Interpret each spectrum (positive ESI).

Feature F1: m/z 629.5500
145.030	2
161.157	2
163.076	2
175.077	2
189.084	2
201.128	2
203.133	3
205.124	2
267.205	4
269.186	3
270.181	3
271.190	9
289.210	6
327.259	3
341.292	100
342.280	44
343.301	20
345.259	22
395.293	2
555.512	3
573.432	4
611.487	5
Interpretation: Best ion formula, uncertain: C41H73O4+. This scan alone may not settle the call. Much of the strong signal is not assigned to this ion. RT = 32.4 min

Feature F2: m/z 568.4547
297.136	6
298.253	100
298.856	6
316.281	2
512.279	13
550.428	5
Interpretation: Ranked ion formulas (unconfirmed): C33H62NO6+ (score 0.25, explains 65%). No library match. RT = 32.5 min

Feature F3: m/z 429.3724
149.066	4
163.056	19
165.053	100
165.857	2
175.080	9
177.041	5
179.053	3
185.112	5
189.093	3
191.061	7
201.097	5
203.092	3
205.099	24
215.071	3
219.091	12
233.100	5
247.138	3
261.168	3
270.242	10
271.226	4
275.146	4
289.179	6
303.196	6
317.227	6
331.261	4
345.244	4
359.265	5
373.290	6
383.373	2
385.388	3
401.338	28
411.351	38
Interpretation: Best ion formula, uncertain: C29H49O2+. This scan alone may not settle the call. Much of the strong signal is not assigned to this ion. RT = 32.6 min

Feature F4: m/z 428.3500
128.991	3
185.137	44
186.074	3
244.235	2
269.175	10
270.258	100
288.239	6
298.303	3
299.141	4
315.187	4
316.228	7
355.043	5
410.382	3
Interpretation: Best ion formula, uncertain: C28H46NO2+. This scan alone may not settle the call. Much of the strong signal is not assigned to this ion. RT = 32.6 min

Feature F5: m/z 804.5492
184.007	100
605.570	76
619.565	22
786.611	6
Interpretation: Best ion formula, uncertain: C46H79NO8P+. This scan alone may not settle the call. RT = 32.9 min

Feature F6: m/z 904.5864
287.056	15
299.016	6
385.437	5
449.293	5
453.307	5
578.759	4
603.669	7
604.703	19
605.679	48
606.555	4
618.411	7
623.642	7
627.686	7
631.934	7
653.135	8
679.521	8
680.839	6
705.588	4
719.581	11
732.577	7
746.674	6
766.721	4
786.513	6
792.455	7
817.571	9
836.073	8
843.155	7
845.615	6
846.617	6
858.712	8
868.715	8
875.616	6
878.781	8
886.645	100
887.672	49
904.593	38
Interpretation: Peaks explained: 719.581 C44H79O7+, 287.056 C15H11O6+. Best ion formula, uncertain: C47H87NO13P+. Much of the strong signal is not assigned to this ion. RT = 33.0 min

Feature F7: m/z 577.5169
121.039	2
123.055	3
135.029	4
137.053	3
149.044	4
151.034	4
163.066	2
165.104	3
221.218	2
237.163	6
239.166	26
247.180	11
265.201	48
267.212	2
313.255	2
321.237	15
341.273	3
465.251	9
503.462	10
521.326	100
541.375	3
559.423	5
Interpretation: Ion formula C37H69O4+; adduct and structure open. This scan alone may not settle the call. Much of the strong signal is not assigned to this ion. RT = 33.1 min

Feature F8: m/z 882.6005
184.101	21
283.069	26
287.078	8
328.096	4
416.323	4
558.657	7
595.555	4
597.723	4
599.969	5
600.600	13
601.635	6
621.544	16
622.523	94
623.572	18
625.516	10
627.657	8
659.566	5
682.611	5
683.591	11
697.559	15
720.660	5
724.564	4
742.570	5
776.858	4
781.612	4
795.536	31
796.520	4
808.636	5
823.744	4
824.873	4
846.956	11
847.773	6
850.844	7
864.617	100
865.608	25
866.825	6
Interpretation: Best ion formula, uncertain: C52H85NO8P+. This scan alone may not settle the call. RT = 33.1 min

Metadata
Sample origin: Homo sapiens
MS platform: LTQ Orbitrap Velos
Preparation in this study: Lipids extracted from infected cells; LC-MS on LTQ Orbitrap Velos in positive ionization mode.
Sample: material: cells; time: 60 h post-infection; treatment: mock infection; dose: MOI 5; strain: 2B4; method: lipidomics, positive ionization, LTQ Orbitrap Velos
Data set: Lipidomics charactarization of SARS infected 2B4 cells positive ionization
